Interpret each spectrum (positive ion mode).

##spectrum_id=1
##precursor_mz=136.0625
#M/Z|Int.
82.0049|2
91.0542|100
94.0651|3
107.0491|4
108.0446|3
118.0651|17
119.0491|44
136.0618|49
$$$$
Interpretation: The ion is C5H6N5+. Much of the strong signal is not assigned to this ion. Retention 1.0 min.

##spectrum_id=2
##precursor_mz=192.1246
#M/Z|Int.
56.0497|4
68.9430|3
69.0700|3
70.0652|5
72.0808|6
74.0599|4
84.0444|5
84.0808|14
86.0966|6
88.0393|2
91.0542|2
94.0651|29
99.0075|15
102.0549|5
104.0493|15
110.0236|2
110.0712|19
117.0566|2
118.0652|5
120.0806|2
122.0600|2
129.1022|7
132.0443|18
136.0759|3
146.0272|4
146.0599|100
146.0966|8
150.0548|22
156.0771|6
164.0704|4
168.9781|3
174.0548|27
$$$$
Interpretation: Small ions: 146.0966 C10H12N+, 129.1022 C6H13N2O+, 118.0652 C8H8N+, 110.0712 C5H8N3+, 86.0966 C5H12N+, 84.0808 C5H10N+, 72.0808 C4H10N+. Retention 1.1 min.

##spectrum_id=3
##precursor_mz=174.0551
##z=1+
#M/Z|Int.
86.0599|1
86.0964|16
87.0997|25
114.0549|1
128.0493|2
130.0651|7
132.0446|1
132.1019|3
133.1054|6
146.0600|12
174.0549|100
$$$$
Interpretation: The ion is C10H8NO2+. May be an in-source fragment. Retention 1.1 min.

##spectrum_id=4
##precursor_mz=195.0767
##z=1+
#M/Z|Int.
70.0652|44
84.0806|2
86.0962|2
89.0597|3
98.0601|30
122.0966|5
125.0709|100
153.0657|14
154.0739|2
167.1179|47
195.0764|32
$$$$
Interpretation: Tentatively O=C(O)CC1NC(=O)C2CCCN2C1=O or a related isomer (C9H12N2O4, [M+H-H2O]+). Confidence 0.57. Retention 1.2 min.
Assigned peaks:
  m/z 70.0652 C4H8N+
  m/z 98.0601 C5H8NO+ (C4H3NO2 lost)
  m/z 125.0709 C6H9N2O+ (C3H2O2 lost)
  m/z 153.0657 C7H9N2O2+ (C2H2O lost)
  m/z 195.0764 C9H11N2O3+ precursor
Ranked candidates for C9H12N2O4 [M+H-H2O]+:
  O=C(O)CC1NC(=O)C2CCCN2C1=O 0.57
  none of these 0.43

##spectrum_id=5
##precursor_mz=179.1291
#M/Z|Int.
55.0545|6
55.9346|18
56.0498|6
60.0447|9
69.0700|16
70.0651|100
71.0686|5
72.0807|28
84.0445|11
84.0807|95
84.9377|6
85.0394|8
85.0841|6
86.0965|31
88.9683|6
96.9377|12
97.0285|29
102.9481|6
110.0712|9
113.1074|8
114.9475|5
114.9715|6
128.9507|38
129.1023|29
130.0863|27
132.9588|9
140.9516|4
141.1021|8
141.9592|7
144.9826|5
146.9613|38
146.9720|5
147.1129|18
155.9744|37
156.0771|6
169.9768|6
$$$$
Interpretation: Tentative composition C9H15N4+. The call may need more than this one scan. Confidence 0.75. Retention 1.1 min.
Assigned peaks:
  m/z 55.0545 C4H7+
  m/z 56.0498 C3H6N+
  m/z 69.0700 C5H9+
  m/z 70.0651 C4H8N+
  m/z 72.0807 C4H10N+
  m/z 84.0807 C5H10N+ (C4H5N3 lost)
  m/z 86.0965 C5H12N+ (C4H3N3 lost)
  m/z 110.0712 C5H8N3+ (C4H7N lost)
  m/z 113.1074 C6H13N2+ (C3H2N2 lost)

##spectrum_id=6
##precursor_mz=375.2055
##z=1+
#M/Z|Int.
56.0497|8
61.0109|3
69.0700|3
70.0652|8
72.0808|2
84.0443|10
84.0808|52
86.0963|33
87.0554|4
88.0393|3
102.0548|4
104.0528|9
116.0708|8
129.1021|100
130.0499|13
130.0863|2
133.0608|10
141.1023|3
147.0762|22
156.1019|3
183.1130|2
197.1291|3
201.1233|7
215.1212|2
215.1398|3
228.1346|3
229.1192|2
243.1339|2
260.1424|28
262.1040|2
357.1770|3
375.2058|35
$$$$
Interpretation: Tentatively Met-Lys-Pro, CSCCC(N)C(=O)NC(CCCCN)C(=O)N1CCCC1C(=O)O or a related isomer (C16H30N4O4S, [M+H]+). Class: Carboxylic acids and derivatives. Confidence 0.51. Retention 1.3 min.
Assigned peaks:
  m/z 56.0497 C3H6N+
  m/z 70.0652 C4H8N+
  m/z 84.0443 C4H6NO+
  m/z 84.0808 C5H10N+
  m/z 86.0963 C5H12N+
  m/z 104.0528 C4H10NS+
  m/z 116.0708 C5H10NO2+
  m/z 129.1021 C6H13N2O+
  m/z 130.0499 C5H8NO3+
  m/z 133.0608 C4H9N2O3+
  m/z 147.0762 C5H11N2O3+
  m/z 201.1233 C9H17N2O3+
  m/z 260.1424 C11H22N3O2S+
  m/z 375.2058 C16H31N4O4S+ precursor
Ranked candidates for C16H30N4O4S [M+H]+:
  Met-Lys-Pro, CSCCC(N)C(=O)NC(CCCCN)C(=O)N1CCCC1C(=O)O 0.38
  none of these 0.62

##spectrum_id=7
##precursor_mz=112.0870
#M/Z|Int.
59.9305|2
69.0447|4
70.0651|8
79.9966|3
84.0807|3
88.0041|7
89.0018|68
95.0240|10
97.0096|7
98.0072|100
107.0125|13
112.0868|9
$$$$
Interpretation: Ion C5H10N3+, likely [M+H]+ of C5H9N3; structure open. Much of the strong signal is not assigned to this ion. Retention 1.0 min.

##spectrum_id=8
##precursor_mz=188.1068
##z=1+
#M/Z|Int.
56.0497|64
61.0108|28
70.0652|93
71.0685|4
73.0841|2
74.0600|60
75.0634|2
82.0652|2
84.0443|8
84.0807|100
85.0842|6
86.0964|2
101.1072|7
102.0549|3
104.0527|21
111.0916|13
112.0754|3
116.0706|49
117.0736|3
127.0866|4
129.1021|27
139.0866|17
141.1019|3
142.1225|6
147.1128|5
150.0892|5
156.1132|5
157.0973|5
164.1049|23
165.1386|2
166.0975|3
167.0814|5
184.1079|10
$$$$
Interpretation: Tentative formulas, best first: C12H14NO+ (score 0.60, explains 41%). Assuming C12H14NO+: fragments: 84.0807 C5H10N+, 84.0443 C4H6NO+, 74.0600 C3H8NO+, 70.0652 C4H8N+, 56.0497 C3H6N+. Retention 1.3 min.

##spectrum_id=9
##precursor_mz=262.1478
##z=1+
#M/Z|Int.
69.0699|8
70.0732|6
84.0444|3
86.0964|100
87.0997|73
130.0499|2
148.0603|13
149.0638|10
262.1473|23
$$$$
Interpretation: Small ions: 86.0964 C5H12N+, 69.0699 C5H9+. Retention 1.1 min.

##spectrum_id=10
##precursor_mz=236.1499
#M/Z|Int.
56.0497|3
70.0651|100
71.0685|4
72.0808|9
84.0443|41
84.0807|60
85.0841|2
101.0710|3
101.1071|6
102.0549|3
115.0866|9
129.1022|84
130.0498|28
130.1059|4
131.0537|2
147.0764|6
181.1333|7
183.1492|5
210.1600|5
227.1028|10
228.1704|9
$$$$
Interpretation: Tentative composition C11H18N5O+. Another ion of the same compound would help confirm this. Confidence 0.73. Retention 1.1 min.
Assigned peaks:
  m/z 70.0651 C4H8N+
  m/z 72.0808 C4H10N+
  m/z 84.0443 C4H6NO+
  m/z 84.0807 C5H10N+
  m/z 101.1071 C5H13N2+
  m/z 115.0866 C5H11N2O+
  m/z 129.1022 C6H13N2O+
  m/z 181.1333 C10H17N2O+ (CHN3 lost)

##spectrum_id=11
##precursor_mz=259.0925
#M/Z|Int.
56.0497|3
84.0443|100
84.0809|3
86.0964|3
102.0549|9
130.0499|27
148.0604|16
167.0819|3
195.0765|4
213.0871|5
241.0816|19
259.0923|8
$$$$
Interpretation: Tentatively Glu-glu, NC(CCC(=O)O)C(=O)NC(CCC(=O)O)C(=O)O or a related isomer (C10H16N2O7, [M+H-H2O]+). Class: Carboxylic acids and derivatives. Confidence 0.54. Retention 1.1 min.
Assigned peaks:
  m/z 84.0443 C4H6NO+
  m/z 102.0549 C4H8NO2+
  m/z 130.0499 C5H8NO3+
  m/z 148.0604 C5H10NO4+
  m/z 213.0871 C9H13N2O4+ (CH2O2 lost)
  m/z 241.0816 C10H13N2O5+ (H2O lost)
  m/z 259.0923 C10H15N2O6+ precursor
Ranked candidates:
  Glu-glu, NC(CCC(=O)O)C(=O)NC(CCC(=O)O)C(=O)O as [M+H-H2O]+ 0.54
  PyroGlu-Glu, O=C(O)CCC(NC(=O)C1CCC(=O)N1)C(=O)O as [M+H]+ 0.17
  .gamma.-Glutamyl-L-glutamic Acid, NC(CCC(=O)NC(CCC(=O)O)C(=O)O)C(=O)O as [M+H-H2O]+ 0.08
  none of these 0.21

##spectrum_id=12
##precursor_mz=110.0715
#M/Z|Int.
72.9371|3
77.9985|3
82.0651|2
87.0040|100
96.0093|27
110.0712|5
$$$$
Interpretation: Tentative composition C5H8N3+. This scan alone may not settle the call. Much of the strong signal is not assigned to this ion. Retention 1.1 min.

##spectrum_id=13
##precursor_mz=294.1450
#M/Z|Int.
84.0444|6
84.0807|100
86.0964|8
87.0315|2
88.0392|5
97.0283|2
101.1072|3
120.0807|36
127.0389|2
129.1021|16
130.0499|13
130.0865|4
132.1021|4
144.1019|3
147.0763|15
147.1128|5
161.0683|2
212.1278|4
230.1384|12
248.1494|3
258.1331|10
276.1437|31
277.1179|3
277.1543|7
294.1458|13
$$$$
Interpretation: Likely Phe-Gln, NC(=O)CCC(NC(=O)C(N)Cc1ccccc1)C(=O)O or a close isomer (C14H19N3O4, [M+H]+). Class: Carboxylic acids and derivatives. Confidence 0.90. Retention 1.3 min.
Assigned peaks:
  m/z 84.0444 C4H6NO+
  m/z 84.0807 C5H10N+
  m/z 86.0964 C5H12N+
  m/z 88.0392 C3H6NO2+
  m/z 120.0807 C8H10N+
  m/z 129.1021 C6H13N2O+
  m/z 130.0499 C5H8NO3+
  m/z 147.0763 C5H11N2O3+
  m/z 147.1128 C6H15N2O2+
  m/z 294.1458 C14H20N3O4+ precursor
Ranked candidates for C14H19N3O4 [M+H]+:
  Phe-Gln, NC(=O)CCC(NC(=O)C(N)Cc1ccccc1)C(=O)O 0.90
  none of these 0.10

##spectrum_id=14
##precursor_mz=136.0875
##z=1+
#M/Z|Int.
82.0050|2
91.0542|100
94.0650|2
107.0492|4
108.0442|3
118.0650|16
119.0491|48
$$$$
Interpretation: Tentative composition C7H10N3+. May be an in-source fragment. Retention 1.0 min.

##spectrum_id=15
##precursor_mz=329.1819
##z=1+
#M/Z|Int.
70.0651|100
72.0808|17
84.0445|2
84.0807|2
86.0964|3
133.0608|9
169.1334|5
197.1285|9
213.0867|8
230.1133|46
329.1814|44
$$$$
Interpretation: Tentatively Val-Pro-Asn, CC(C)C(N)C(=O)N1CCCC1C(=O)NC(CC(N)=O)C(=O)O or a related isomer (C14H24N4O5, [M+H]+). Confidence 0.61. Retention 1.1 min.
Assigned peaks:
  m/z 70.0651 C4H8N+
  m/z 72.0808 C4H10N+
  m/z 133.0608 C4H9N2O3+
  m/z 169.1334 C9H17N2O+
  m/z 197.1285 C10H17N2O2+
  m/z 213.0867 C9H13N2O4+
  m/z 230.1133 C9H16N3O4+ (C5H9NO lost)
  m/z 329.1814 C14H25N4O5+ precursor
Ranked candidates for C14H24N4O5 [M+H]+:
  Val-Pro-Asn, CC(C)C(N)C(=O)N1CCCC1C(=O)NC(CC(N)=O)C(=O)O 0.61
  none of these 0.39

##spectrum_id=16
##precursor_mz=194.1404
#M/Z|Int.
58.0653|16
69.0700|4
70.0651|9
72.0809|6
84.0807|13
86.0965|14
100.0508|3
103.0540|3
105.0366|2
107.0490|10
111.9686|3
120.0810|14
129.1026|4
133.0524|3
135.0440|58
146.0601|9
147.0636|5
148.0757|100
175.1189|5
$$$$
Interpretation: Small ions: 120.0810 C8H10N+, 86.0965 C5H12N+, 72.0809 C4H10N+, 58.0653 C3H8N+. Retention 1.1 min.

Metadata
Sample origin: Pseudomonas aeruginosa
Instrument: Q Exactive
This injection: strain: isolate VVP8; health: cystic fibrosis clinical isolate; material: culture; medium: Lysogeny Broth (LB); extract: methanol
Study: P aeruginosa specialized metabolome
